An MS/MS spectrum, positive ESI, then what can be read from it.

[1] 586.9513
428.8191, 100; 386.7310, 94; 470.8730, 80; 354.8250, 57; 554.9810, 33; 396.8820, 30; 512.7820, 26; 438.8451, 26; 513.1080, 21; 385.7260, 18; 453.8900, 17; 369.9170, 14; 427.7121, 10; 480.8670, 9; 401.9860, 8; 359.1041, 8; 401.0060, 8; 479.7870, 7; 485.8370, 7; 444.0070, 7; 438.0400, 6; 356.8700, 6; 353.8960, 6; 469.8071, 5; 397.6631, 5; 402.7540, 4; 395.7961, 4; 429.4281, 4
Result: Reads as inorganic or metal-containing ion. Estimated probability 0.65. It comes off at 46.2 min.

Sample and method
Organism: Homo sapiens
MS platform: Orbitrap Eclipse
Study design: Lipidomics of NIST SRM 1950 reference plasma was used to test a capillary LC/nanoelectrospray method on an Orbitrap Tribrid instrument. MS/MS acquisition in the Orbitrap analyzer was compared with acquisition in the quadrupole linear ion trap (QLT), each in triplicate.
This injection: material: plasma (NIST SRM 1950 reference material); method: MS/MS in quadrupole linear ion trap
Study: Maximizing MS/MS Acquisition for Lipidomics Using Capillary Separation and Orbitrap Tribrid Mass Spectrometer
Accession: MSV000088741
